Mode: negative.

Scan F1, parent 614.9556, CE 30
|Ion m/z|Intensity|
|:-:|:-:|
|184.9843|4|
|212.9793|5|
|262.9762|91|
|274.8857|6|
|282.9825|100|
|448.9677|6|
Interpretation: Likely inorganic or metal-containing ion.

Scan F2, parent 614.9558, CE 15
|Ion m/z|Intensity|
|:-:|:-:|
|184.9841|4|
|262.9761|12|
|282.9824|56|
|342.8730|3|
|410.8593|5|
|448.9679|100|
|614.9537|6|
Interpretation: Likely inorganic or metal-containing ion.

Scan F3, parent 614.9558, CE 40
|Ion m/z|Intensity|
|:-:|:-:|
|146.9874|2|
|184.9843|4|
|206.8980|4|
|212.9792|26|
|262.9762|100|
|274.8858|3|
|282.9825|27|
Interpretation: Likely inorganic or metal-containing ion.

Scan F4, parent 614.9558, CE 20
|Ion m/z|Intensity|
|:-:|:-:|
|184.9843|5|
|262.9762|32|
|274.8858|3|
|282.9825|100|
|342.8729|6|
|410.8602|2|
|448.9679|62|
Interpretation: Likely inorganic or metal-containing ion.

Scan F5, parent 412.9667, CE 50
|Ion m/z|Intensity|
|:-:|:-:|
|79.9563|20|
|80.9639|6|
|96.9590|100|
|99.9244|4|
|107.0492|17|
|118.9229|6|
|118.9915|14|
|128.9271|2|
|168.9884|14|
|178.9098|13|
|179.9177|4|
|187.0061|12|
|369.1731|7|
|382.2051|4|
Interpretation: Likely inorganic or metal-containing ion. A better scan would help confirm this.

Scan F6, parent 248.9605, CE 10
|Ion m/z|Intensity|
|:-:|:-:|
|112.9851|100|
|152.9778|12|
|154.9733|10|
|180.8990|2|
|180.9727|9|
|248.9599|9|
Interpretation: Likely inorganic or metal-containing ion. A better scan would help confirm this.

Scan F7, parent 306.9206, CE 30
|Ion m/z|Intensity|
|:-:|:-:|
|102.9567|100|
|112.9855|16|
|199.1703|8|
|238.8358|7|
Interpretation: Likely inorganic or metal-containing ion.

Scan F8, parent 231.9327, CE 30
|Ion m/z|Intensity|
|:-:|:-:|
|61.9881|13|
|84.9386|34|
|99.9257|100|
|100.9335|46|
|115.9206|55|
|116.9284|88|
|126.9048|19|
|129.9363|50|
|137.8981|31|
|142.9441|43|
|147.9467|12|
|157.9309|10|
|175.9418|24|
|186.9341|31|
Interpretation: Likely inorganic or metal-containing ion.

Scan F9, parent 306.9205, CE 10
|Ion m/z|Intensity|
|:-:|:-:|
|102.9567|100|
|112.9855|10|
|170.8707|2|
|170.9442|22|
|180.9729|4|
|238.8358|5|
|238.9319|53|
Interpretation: Likely inorganic or metal-containing ion.

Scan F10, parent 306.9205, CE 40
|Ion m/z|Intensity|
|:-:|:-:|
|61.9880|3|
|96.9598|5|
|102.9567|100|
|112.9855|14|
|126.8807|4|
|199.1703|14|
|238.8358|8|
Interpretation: Likely inorganic or metal-containing ion.

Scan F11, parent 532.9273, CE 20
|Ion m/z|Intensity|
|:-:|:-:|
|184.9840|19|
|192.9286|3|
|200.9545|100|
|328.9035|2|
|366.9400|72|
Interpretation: Likely inorganic or metal-containing ion.

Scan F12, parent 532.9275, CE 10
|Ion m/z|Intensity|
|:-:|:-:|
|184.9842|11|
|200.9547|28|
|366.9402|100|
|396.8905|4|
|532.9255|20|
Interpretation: Likely inorganic or metal-containing ion.

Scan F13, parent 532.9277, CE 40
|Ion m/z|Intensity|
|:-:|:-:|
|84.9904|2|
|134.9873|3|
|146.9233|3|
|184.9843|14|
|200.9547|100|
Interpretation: Likely inorganic or metal-containing ion.

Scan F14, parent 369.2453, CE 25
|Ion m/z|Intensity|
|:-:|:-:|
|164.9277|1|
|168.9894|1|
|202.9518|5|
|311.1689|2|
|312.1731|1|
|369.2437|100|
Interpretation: Composition C24H33O3-; not identified further. A better scan would help confirm this.

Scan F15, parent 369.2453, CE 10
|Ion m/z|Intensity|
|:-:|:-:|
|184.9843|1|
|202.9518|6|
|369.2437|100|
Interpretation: Composition C24H33O3-; not identified further. A better scan would help confirm this.

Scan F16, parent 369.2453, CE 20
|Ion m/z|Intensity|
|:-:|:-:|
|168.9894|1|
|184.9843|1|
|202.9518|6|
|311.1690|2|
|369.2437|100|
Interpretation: Composition C24H33O3-; not identified further. A better scan would help confirm this.

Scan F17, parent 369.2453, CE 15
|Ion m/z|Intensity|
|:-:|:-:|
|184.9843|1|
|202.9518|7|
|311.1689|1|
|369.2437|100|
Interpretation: Composition C24H33O3-; not identified further. A better scan would help confirm this.

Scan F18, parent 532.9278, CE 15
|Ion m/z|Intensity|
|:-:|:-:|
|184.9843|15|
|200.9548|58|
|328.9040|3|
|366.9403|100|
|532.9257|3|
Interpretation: Likely inorganic or metal-containing ion.

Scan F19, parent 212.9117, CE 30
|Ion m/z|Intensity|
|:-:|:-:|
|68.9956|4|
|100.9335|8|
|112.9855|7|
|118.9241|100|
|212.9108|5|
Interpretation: Likely inorganic or metal-containing ion.

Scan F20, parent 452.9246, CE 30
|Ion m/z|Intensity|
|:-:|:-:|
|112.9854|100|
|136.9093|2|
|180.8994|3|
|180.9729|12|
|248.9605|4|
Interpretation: Likely inorganic or metal-containing ion.

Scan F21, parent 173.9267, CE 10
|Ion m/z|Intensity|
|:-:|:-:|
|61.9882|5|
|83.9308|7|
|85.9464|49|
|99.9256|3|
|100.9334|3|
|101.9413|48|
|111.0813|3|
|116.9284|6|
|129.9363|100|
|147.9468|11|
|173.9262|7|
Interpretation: Likely inorganic or metal-containing ion.

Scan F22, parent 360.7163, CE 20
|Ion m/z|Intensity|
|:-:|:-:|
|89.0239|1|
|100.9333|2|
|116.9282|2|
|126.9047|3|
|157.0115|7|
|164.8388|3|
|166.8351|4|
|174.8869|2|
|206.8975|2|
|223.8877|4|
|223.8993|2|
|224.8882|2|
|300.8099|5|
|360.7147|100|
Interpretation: Likely inorganic or metal-containing ion.

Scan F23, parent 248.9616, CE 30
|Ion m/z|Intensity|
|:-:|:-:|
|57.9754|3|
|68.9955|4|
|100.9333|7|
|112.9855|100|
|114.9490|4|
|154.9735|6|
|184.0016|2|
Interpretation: Likely inorganic or metal-containing ion.

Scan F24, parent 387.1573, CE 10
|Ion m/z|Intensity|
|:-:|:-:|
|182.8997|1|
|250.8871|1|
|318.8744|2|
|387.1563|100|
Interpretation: Composition C20H23N2O6-; not identified further. A better scan would help confirm this.

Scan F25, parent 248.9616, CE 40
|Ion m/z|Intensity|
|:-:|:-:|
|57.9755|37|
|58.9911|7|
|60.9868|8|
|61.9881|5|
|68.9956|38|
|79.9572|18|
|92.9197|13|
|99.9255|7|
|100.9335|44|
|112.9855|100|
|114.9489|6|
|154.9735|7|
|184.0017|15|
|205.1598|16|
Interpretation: Likely inorganic or metal-containing ion.

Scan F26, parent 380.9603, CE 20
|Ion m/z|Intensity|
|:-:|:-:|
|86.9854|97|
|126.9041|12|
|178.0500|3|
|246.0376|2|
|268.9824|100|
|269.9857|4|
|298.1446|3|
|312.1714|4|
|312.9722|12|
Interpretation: Likely inorganic or metal-containing ion.

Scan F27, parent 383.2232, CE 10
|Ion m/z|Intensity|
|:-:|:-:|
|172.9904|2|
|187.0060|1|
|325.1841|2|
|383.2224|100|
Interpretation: Best ion formula, uncertain: C24H31O4-. A better scan would help confirm this.

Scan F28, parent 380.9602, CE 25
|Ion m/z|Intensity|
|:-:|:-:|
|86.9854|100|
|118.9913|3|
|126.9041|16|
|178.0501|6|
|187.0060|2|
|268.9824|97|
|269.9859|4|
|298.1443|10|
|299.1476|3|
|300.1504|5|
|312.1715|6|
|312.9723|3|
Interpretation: Likely inorganic or metal-containing ion.

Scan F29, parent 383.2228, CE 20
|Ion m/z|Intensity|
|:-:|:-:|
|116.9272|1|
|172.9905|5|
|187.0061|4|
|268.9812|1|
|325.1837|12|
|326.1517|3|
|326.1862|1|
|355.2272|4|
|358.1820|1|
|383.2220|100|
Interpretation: Best ion formula, uncertain: C24H31O4-. A better scan would help confirm this.

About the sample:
Organism listed for the study: Homo sapiens
Project: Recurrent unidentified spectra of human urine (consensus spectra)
